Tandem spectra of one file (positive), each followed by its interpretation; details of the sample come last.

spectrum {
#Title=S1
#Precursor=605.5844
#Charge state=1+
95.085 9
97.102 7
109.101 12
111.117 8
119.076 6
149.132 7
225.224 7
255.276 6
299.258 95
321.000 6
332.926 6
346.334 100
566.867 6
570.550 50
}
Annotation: Likely inorganic or metal-containing ion. This scan alone may not settle the call. Confidence 0.78. It comes off at 1362 s.

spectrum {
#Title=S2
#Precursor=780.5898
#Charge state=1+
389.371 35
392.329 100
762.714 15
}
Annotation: Tentative composition C45H83NO7P+. Likely class: Glycerophospholipids. Confidence 0.72. It comes off at 1368 s.

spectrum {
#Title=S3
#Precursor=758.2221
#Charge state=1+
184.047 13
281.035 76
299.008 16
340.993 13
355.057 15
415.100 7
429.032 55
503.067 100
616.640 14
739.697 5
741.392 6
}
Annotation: Likely siloxane background ion. This scan alone may not settle the call. Confidence 0.93. It comes off at 1370 s.

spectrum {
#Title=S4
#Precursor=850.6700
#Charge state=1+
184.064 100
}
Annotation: A weak lead: PC 42:3, C50H94NO8P, [M+H-H2O]+. This scan alone may not settle the call. Confidence 0.55. It comes off at 1375 s.

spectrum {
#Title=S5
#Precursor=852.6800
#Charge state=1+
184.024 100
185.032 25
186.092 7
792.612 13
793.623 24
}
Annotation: Tentative composition C50H95NO7P+. This scan alone may not settle the call. It comes off at 1378 s.

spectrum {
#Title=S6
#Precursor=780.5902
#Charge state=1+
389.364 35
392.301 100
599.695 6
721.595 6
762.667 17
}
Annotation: Tentative composition C45H83NO7P+. It comes off at 1378 s.

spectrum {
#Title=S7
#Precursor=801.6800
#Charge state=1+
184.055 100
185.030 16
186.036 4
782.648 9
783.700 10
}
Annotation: Tentative composition C46H92N2O6P+. What was isolated is the M+2 isotope of that ion. It comes off at 1381 s.

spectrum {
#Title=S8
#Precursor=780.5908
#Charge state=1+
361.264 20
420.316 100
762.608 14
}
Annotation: Tentative composition C45H83NO7P+. Likely class: Glycerophospholipids. This scan alone may not settle the call. Confidence 0.79. It comes off at 1388 s.

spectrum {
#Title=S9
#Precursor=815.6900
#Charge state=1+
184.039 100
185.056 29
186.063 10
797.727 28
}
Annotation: A weak lead: SM 42:2;O2, C47H93N2O6P, [M+H]+. What was isolated is the M+2 isotope of that ion. Confidence 0.53. It comes off at 1394 s.

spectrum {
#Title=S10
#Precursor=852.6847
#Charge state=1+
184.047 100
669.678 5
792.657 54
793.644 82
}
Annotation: Tentative composition C50H95NO7P+. This scan alone may not settle the call. It comes off at 1397 s.

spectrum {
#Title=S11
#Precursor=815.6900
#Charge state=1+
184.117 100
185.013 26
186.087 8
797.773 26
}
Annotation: Tentative composition C47H94N2O6P+. What was isolated is the M+2 isotope of that ion. It comes off at 1403 s.

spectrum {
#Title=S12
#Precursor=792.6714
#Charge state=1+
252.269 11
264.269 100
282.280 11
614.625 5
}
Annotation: Probably HexCer 42:2;O2, C48H91NO8, as [M+H-H2O]+. Confidence 0.82. It comes off at 1412 s.

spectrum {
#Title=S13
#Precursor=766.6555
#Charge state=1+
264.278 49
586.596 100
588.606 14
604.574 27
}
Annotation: The ion is C46H88NO7+. This scan alone may not settle the call. It comes off at 1414 s.

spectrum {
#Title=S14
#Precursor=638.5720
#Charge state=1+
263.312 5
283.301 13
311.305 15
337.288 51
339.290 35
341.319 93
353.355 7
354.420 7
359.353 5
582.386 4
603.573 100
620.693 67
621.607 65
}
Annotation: Tentative composition C39H76NO5+. It comes off at 1415 s.

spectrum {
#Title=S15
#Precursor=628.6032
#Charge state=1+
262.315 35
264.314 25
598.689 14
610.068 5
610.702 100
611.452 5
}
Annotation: The ion is C42H78NO2+. This scan alone may not settle the call. Much of the strong signal is not assigned to this ion. It comes off at 1423 s.

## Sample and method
Sample origin: Homo sapiens
Acquired on: LTQ Velos ETD
Preparation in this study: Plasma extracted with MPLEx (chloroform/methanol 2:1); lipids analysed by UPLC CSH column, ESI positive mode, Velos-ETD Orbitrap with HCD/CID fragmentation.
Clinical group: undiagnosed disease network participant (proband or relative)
Method: LC-MS/MS lipidomics, positive mode
Material: blood plasma
Study: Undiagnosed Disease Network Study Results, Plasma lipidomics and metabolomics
